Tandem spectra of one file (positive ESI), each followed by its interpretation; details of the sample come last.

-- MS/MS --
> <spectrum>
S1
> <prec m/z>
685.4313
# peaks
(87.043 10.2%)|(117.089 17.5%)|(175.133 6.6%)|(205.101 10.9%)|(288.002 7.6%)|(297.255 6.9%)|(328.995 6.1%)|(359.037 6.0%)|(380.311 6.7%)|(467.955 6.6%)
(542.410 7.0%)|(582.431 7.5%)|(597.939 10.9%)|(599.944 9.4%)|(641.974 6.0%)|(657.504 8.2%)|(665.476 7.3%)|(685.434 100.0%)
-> Composition C42H63NaO4P+; not identified further. This ion alone may not settle the call. Eluted at 9.3 min.

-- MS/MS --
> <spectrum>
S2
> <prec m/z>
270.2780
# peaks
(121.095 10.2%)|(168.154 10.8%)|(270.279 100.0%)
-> Composition C17H36NO+; not identified further. This scan alone may not settle the call. Eluted at 9.4 min.

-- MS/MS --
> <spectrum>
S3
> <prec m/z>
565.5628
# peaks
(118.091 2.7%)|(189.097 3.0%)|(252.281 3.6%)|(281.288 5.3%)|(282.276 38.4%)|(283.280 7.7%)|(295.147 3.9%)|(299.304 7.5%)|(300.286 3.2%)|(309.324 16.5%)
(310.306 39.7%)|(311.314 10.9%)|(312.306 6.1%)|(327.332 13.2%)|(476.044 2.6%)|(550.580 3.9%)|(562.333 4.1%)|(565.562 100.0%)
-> Composition C36H73N2O2+; not identified further. This scan alone may not settle the call. Eluted at 9.7 min.

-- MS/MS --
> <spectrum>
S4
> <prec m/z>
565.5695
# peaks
(155.087 2.9%)|(211.134 3.7%)|(251.132 4.2%)|(253.110 2.9%)|(281.297 4.8%) (C18H37N2+)|(282.278 94.1%) (C18H36NO+)|(283.278 10.9%)|(299.306 24.7%) (C18H39N2O+)|(300.307 3.8%)|(309.326 5.6%) (C20H41N2+)
(310.310 61.4%) (C20H40NO+)|(311.307 17.2%) (C19H39N2O+)|(312.328 3.7%)|(327.334 14.3%) (C20H43N2O+)|(328.333 4.5%)|(337.104 3.1%)|(478.514 3.7%)|(565.564 100.0%) (C36H73N2O2+ (precursor))
-> [M+H]+ of C36H72N2O2; probably N-[2-(hexadecanoylamino)ethyl]octadecanamide, CCCCCCCCCCCCCCCCCC(=O)NCCNC(=O)CCCCCCCCCCCCCCC or a near isomer. Eluted at 9.7 min.
Candidates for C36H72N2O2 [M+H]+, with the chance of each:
  N-[2-(hexadecanoylamino)ethyl]octadecanamide, CCCCCCCCCCCCCCCCCC(=O)NCCNC(=O)CCCCCCCCCCCCCCC 0.71
  not listed 0.29

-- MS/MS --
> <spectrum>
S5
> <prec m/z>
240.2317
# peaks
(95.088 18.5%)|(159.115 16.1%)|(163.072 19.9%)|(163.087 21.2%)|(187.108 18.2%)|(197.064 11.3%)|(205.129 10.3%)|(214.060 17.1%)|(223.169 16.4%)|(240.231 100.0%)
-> Composition C15H30NO+; not identified further. This scan alone may not settle the call. Some main peaks are unassigned, so the spectrum may be mixed. Eluted at 9.7 min.

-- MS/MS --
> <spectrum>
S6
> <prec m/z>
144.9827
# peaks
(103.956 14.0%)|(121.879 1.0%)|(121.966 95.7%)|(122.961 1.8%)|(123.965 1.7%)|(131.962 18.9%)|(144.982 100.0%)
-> Reads as chromium adduct ion (CrC2H7NO3+). Eluted at 9.8 min.

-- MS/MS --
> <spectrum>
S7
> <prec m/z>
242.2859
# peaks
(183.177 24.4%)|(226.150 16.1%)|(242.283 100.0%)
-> Composition C16H36N+; not identified further. This scan alone may not settle the call. Eluted at 9.8 min.

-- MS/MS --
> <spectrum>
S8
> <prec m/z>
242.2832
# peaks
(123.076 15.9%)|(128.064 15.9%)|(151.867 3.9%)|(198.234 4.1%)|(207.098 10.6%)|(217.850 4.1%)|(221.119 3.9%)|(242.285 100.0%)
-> Ion formula probably C16H36N+. Eluted at 9.9 min.

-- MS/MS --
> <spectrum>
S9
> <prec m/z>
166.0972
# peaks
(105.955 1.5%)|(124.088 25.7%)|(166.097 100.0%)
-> Ion formula probably C8H12N3O+. This scan alone may not settle the call. Eluted at 9.9 min.

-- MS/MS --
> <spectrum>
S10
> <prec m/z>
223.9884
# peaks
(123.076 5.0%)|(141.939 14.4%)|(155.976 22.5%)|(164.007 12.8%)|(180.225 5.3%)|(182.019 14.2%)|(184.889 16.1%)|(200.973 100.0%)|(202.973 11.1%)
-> Reads as inorganic or metal-containing ion. This scan alone may not settle the call. Eluted at 9.9 min.

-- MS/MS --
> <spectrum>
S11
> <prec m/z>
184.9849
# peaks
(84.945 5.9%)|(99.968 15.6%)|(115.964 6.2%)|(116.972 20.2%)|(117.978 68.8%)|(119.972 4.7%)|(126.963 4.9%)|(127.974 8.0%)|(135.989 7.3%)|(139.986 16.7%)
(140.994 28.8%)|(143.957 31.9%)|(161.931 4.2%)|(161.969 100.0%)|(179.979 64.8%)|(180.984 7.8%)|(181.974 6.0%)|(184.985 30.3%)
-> Reads as inorganic or metal-containing ion. Eluted at 10.0 min.

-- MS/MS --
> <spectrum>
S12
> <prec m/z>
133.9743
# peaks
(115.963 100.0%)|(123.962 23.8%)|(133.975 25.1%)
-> Reads as inorganic or metal-containing ion. Eluted at 10.0 min.

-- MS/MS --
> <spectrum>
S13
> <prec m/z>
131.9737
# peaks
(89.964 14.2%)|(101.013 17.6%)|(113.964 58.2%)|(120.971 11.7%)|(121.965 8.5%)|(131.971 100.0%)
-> Reads as iron adduct ion (FeC2H6NO2+). This scan alone may not settle the call. Eluted at 10.0 min.

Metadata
MS platform: maXis
Sample metadata: run type: blank
Title: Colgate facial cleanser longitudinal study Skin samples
Keywords: Facial cleanser, skin, temporal
